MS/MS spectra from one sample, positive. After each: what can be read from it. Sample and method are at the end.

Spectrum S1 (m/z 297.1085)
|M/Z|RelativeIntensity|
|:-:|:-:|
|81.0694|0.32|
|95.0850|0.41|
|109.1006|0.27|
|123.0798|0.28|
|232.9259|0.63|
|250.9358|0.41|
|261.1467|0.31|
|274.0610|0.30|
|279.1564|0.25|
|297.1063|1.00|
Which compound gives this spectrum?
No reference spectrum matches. Formula: undetermined. Fragments with one fitting formula: 123.0798 C8H11O+, 109.1006 C8H13+, 95.0850 C7H11+, 81.0694 C6H9+. Retention 6.6 min.

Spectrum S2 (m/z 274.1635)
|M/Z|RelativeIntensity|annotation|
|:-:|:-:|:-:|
|71.0852|0.14|C5H11+|
|84.0439|0.22|C4H6NO+|
|98.0596|0.28|C5H8NO+|
|99.0799|0.13|C6H11O+|
|116.0700|0.55|C5H10NO2+|
|144.0648|1.00|C6H10NO3+|
|158.0803|0.24|C7H12NO3+|
|176.0909|0.59|C7H14NO4+ (loss of C6H10O)|
|214.1424|0.11|C11H20NO3+ (loss of C2H4O2)|
|242.1366|0.08|C12H20NO4+ (loss of CH4O)|
Identity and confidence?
Likely Glu-C8:0, CCCCCCCC(=O)NC(CCC(=O)O)C(=O)O or a close isomer (C13H23NO5, [M+H]+). Retention 6.6 min.

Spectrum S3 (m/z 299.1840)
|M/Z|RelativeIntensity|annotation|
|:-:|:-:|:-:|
|109.1007|1.00|C8H13+|
|127.1111|0.32|C8H15O+|
|149.0953|0.06|C10H13O+|
|189.1266|0.06|C13H17O+|
|207.1369|0.08|C13H19O2+ (loss of C3H8O3)|
|225.1473|0.10|C13H21O3+ (loss of C3H6O2)|
|262.0434|0.07||
|276.0592|0.13||
|281.1727|0.06|C16H25O4+ (loss of H2O)|
|299.1828|0.15|precursor|
Identity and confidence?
The ion is C16H27O5+. A better scan would help confirm this. Retention 6.6 min.

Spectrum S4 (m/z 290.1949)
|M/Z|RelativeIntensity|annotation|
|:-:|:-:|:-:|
|109.1007|0.71|C8H13+|
|127.1111|0.42|C8H15O+|
|149.0954|0.87|C10H13O+|
|163.1108|0.42|C11H15O+|
|181.1217|0.40|C11H17O2+|
|191.1059|1.00|C12H15O2+ (loss of C2H13NO3)|
|209.1160|0.82|C12H17O3+ (loss of C2H11NO2)|
|213.1470|0.54|C12H21O3+ (loss of C2H7NO2)|
|258.1841|0.58||
|272.2002|0.41||
What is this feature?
Likely formula C14H24O5 ([M+NH4]+, ion C14H28NO5+). Retention 6.6 min.

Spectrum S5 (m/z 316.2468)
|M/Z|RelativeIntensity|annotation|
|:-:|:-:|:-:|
|109.1007|0.28|C8H13+|
|130.1220|0.28|C7H16NO+|
|156.1012|0.20|C8H14NO2+|
|170.1167|0.54|C9H16NO2+|
|200.1635|0.14|C11H22NO2+|
|202.1428|1.00|C10H20NO3+|
|229.1326|0.18||
|257.1271|0.53||
|263.1632|0.13||
|298.2411|0.15||
Annotation?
Ion formula probably C17H34NO4+. Retention 6.7 min.

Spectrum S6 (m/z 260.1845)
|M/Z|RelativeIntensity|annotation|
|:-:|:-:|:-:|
|91.0538|0.09|C7H7+|
|135.0798|0.22|C9H11O+|
|151.1111|0.11|C10H15O+|
|172.1109|0.09|C12H14N+ (loss of CH12O4)|
|175.1108|0.19|C12H15O+ (loss of CH11NO3)|
|193.1215|0.51|C12H17O2+ (loss of CH9NO2)|
|200.1060|1.00||
|211.1318|0.45|C12H19O3+ (loss of CH7NO)|
|232.1683|0.09||
|246.1408|0.14||
What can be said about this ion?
Likely formula C13H22O4 ([M+NH4]+, ion C13H26NO4+). Retention 6.7 min.

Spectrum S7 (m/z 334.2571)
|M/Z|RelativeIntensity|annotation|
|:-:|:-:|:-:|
|99.0438|0.13|C5H7O2+|
|165.0901|0.19|C10H13O2+|
|193.1578|0.45||
|221.1530|1.00|C14H21O2+|
|239.1631|0.96|C14H23O3+ (loss of C3H13NO2)|
|302.1736|0.36||
|302.2083|0.17||
|316.1556|0.17||
|316.1894|0.56||
|316.2251|0.41||
Identity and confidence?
Ion formula probably C17H36NO5+. Another ion of the same compound would help confirm this. Retention 6.8 min.

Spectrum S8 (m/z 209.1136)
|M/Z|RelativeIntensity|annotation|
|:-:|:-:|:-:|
|107.0849|0.16|C8H11+|
|109.1006|0.17|C8H13+|
|121.1005|0.16|C9H13+ (loss of CH5NaO3)|
|133.1004|0.15|C10H13+ (loss of H5NaO3)|
|135.0798|0.14|C9H11O+ (loss of CH7NaO2)|
|135.1160|0.12|C10H15+ (loss of H3NaO3)|
|149.0953|0.20|C10H13O+ (loss of H5NaO2)|
|173.1316|0.19||
|191.1416|0.41||
|209.1137|1.00|precursor|
What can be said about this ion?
Likely formula C10H18O3 ([M+Na]+, ion C10H18NaO3+). Retention 6.8 min.

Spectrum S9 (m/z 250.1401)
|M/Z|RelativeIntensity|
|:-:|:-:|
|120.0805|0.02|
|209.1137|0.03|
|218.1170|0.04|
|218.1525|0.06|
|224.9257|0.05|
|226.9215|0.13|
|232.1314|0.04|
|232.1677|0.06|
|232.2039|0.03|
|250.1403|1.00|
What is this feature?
Ion formula probably C12H21NNaO3+. Another ion of the same compound would help confirm this. Retention 6.8 min.

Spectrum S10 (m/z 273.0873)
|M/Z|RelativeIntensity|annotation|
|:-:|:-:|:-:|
|57.0335|0.08|C3H5O+|
|98.9837|0.06|H4O4P+|
|117.0692|0.11|C9H9+|
|121.1005|0.09|C9H13+|
|139.1111|0.10|C9H15O+|
|175.0146|0.46|C6H8O4P+ (loss of C6H10O)|
|187.0146|0.56|C7H8O4P+ (loss of C5H10O)|
|203.1267|0.05||
|215.0456|1.00|C9H12O4P+ (loss of C3H6O)|
|217.1422|0.05||
Identity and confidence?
Ion formula probably C12H18O5P+. Retention 6.8 min.

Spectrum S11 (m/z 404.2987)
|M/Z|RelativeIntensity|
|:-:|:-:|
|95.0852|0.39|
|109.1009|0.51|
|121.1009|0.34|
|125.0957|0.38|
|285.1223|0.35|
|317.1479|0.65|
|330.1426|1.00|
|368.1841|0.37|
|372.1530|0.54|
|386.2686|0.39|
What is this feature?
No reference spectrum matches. Formula: undetermined. Fragments with one fitting formula: 125.0957 C8H13O+, 121.1009 C9H13+, 109.1009 C8H13+, 95.0852 C7H11+. Retention 6.8 min.

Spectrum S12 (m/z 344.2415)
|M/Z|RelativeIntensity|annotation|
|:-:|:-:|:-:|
|89.0593|0.11||
|99.0435|0.31|C5H7O2+|
|109.0643|0.09|C7H9O+|
|127.1111|0.19|C8H15O+|
|155.1057|0.15|C9H15O2+|
|205.1213|0.55||
|223.1316|1.00||
|273.1833|0.11|C18H25O2+ (loss of H9NO3)|
|291.1939|0.59|C18H27O3+ (loss of 2 H2O + NH3)|
|309.2041|0.76|C18H29O4+ (loss of H2O + NH3)|
What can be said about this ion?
Likely formula C18H30O5 ([M+NH4]+, ion C18H34NO5+). Retention 6.8 min.

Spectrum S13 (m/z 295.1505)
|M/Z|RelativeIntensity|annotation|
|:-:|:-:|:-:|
|81.0695|0.05|C6H9+|
|93.0694|0.04|C7H9+|
|95.0851|0.06|C7H11+|
|107.0850|0.05|C8H11+|
|109.0644|0.05|C7H9O+|
|109.1006|0.07|C8H13+|
|121.1004|0.06|C9H13+|
|125.0954|0.06|C8H13O+|
|263.1737|0.15||
|295.1502|1.00|precursor|
Identity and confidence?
The ion is C14H24NaO5+. Another ion of the same compound would help confirm this. Retention 6.9 min.

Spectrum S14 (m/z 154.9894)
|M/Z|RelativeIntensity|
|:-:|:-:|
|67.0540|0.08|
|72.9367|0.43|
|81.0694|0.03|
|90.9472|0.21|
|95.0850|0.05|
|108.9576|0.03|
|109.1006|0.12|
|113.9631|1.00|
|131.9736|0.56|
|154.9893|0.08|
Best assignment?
Likely inorganic or metal-containing ion. Retention 6.9 min.

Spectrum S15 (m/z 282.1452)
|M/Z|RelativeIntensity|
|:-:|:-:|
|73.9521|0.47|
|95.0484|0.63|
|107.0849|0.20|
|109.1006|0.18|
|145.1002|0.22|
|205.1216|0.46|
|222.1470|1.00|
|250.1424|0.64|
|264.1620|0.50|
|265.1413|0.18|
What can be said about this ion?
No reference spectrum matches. Formula: undetermined. Fragments with one fitting formula: 145.1002 C11H13+, 109.1006 C8H13+, 107.0849 C8H11+, 95.0484 C6H7O+. Retention 6.9 min.

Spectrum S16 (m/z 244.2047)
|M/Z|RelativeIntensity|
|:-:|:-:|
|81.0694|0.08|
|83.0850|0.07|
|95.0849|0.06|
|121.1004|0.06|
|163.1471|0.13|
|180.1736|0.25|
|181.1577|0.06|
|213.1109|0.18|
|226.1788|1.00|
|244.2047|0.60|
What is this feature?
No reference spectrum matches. Formula: undetermined. Fragments with one fitting formula: 163.1471 C12H19+, 121.1004 C9H13+, 95.0849 C7H11+, 83.0850 C6H11+, 81.0694 C6H9+. Retention 6.9 min.

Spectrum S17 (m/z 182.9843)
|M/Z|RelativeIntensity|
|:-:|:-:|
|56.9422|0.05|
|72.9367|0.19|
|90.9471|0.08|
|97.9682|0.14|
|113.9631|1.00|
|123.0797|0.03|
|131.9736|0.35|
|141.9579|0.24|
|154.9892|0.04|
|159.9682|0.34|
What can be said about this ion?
Likely inorganic or metal-containing ion. Retention 7.0 min.

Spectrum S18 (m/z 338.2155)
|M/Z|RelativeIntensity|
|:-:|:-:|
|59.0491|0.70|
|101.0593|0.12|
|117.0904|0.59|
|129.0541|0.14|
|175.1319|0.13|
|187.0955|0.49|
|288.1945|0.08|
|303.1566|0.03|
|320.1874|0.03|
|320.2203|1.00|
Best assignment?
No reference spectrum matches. Formula: undetermined. Fragments with one fitting formula: 129.0541 C6H9O3+, 117.0904 C6H13O2+, 101.0593 C5H9O2+, 59.0491 C3H7O+. Retention 7.0 min.

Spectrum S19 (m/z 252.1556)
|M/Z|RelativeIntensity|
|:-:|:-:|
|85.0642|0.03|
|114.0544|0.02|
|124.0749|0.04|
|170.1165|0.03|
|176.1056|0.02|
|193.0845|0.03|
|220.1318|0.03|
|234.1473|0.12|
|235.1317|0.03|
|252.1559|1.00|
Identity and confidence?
Ion formula probably C12H23NNaO3+. Retention 7.0 min.

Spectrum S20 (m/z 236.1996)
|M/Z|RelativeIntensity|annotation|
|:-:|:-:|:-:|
|149.1192|0.02||
|162.1268|0.01||
|218.1892|1.00|C15H24N+ (loss of H2O)|
|236.1991|0.27|precursor|
What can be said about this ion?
Likely formula C15H25NO ([M+H]+, ion C15H26NO+). Retention 7.0 min.

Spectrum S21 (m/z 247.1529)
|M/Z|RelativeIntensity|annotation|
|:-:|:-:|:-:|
|67.0540|0.16|C5H7+|
|97.1007|0.14|C7H13+|
|109.1006|0.52|C8H13+|
|119.0849|0.21|C9H11+|
|125.0955|0.28|C8H13O+|
|137.0954|0.26|C9H13O+|
|155.1058|0.46|C9H15O2+ (loss of C3H8O3)|
|173.1164|1.00|C9H17O3+ (loss of C3H6O2)|
|183.1007|0.26|C10H15O3+ (loss of C2H8O2)|
|229.1209|0.19||
Identity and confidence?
Tentatively dimethyl 2-hydroxydecanedioate, COC(=O)CCCCCCCC(O)C(=O)OC or a related isomer (C12H22O5, [M+H]+). Retention 7.1 min.
Structure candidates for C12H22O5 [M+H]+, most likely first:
- dimethyl 2-hydroxydecanedioate, COC(=O)CCCCCCCC(O)C(=O)OC, p=0.35
- other, p=0.65

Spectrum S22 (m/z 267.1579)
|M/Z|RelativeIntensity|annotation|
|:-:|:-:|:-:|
|93.0694|0.27|C7H9+|
|101.0592|0.56|C5H9O2+|
|121.1005|0.65|C9H13+|
|189.1265|0.30|C13H17O+ (loss of C2H6O3)|
|191.1057|0.48|C12H15O2+ (loss of C3H8O2)|
|207.1369|0.27|C13H19O2+ (loss of C2H4O2)|
|231.1366|0.27|C15H19O2+ (loss of 2 H2O)|
|249.1472|0.54|C15H21O3+ (loss of H2O)|
|249.2312|1.00||
|267.1565|0.31|precursor|
Identity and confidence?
The ion is C15H23O4+. Retention 7.2 min.

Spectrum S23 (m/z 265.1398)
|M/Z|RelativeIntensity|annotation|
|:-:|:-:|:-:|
|81.0694|0.08|C6H9+|
|95.0849|0.09|C7H11+|
|121.1005|0.08|C9H13+|
|163.1106|0.10|C11H15O+|
|205.1209|0.15|C13H17O2+ (loss of H5NaO2)|
|218.9822|0.10||
|229.1213|0.09||
|247.1312|0.39||
|247.1676|0.08||
|265.1394|1.00|precursor|
Best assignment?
Likely formula C13H22O4 ([M+Na]+, ion C13H22NaO4+). Another ion of the same compound would help confirm this. Retention 7.2 min.

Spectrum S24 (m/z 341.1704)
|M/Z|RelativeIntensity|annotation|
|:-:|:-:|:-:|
|55.0543|0.05|C4H7+|
|57.0699|0.15|C4H9+|
|73.0644|0.05|C4H9O+|
|89.0592|1.00|C4H9O2+|
|98.9836|0.05|H4O4P+|
|101.0956|0.11|C6H13O+|
|139.0148|0.34|C3H8O4P+|
|145.1215|0.41|C8H17O2+|
|197.0562|0.09|C6H14O5P+|
|341.1717|0.12|precursor|
Annotation?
Ion formula probably C14H30O7P+. Retention 7.2 min.

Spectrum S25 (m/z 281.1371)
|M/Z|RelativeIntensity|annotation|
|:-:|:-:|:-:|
|97.0643|0.12|C6H9O+|
|141.0539|0.07|C7H9O3+|
|151.0745|0.05|C9H11O2+|
|153.0538|1.00|C8H9O3+|
|216.9495|0.07||
|221.1159|0.16|C13H17O3+ (loss of C2H4O2)|
|234.9599|0.09||
|249.1107|0.23|C14H17O4+ (loss of CH4O)|
|263.1631|0.08||
|281.1368|0.43|precursor|
Identity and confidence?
Likely formula C15H20O5 ([M+H]+, ion C15H21O5+). Retention 7.3 min.

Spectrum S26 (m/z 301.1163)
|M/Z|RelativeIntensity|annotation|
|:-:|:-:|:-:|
|95.0850|0.05|C7H11+|
|97.0644|0.05|C6H9O+|
|100.1115|0.37||
|101.1149|0.16||
|111.0799|0.05|C7H11O+|
|121.1007|0.04|C9H13+|
|165.1266|0.10|C11H17O+|
|183.1372|0.13|C11H19O2+|
|265.1392|0.12|C13H22NaO4+ (loss of HCl)|
|301.1161|1.00|precursor|
Best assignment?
Likely formula C13H23ClO4 ([M+Na]+, ion C13H23ClNaO4+). A better scan would help confirm this. Retention 7.3 min.

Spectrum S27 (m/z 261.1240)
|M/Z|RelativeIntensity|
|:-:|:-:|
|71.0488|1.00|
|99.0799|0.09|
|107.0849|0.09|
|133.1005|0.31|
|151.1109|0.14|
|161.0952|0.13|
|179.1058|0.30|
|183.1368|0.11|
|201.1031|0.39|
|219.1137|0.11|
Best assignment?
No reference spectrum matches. Ranked ion formulas (unconfirmed): C12H22O4P+ (96% of fragment height). Precursor loses C2H2O to 219.1137, C2H4O2 to 201.1031. Fragments with one fitting formula: 151.1109 C10H15O+, 133.1005 C10H13+, 107.0849 C8H11+, 99.0799 C6H11O+, 71.0488 C4H7O+. Retention 7.4 min.

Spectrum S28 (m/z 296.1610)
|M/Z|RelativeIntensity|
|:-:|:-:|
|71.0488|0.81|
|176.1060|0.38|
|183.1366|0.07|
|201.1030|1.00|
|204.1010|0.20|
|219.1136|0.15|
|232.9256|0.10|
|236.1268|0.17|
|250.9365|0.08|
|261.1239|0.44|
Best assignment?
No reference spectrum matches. Ranked ion formulas (unconfirmed): C12H27NO5P+ (77% of fragment height). Precursor loses H2O + NH3 to 261.1239. Fragments with one fitting formula: 71.0488 C4H7O+. Retention 7.4 min.

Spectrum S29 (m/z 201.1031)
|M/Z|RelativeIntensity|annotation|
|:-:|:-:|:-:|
|62.9995|0.25|C2H4Cl+|
|71.0488|0.58|C4H7O+|
|81.0694|0.28|C6H9+|
|90.9940|0.41|C3H4ClO+|
|93.0694|0.22|C7H9+|
|95.0850|0.27|C7H11+|
|119.0849|0.25|C9H11+ (loss of C2H7ClO)|
|123.0797|0.18|C8H11O+ (loss of C3H7Cl)|
|159.0563|0.28|C8H12ClO+ (loss of C3H6)|
|201.1036|1.00|precursor|
Best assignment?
Ion formula probably C11H18ClO+. Retention 7.4 min.

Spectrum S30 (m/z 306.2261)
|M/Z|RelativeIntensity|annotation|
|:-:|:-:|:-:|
|119.0849|0.29|C9H11+|
|147.0796|0.39|C10H11O+|
|165.0902|1.00|C10H13O2+|
|179.1057|0.81||
|189.1113|0.63|C9H17O4+|
|193.0852|0.49||
|211.0955|0.38||
|225.1108|0.52||
|229.1421|0.75|C12H21O4+ (loss of C3H11NO)|
|257.1370|0.33||
Identity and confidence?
Ion formula probably C15H32NO5+. Another ion of the same compound would help confirm this. Retention 7.4 min.

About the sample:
Listed for the study as a whole: environmental samples, Synechococcus
Instrument: Q Exactive Plus
Study design: Interlaboratory comparison of LC-MS analysis of marine dissolved organic matter and algal extracts. Samples include an algal extract (A), a marine sample (M), and mixtures of the algal extract spiked into M at different amounts, run in triplicate.
Preparation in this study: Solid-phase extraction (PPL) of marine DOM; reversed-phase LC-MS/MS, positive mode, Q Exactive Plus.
Material: algal extract
Method: positive mode MS2, Q Exactive Plus
Project: DOM Inter-Laboratory-LCMS-2021-Lab030
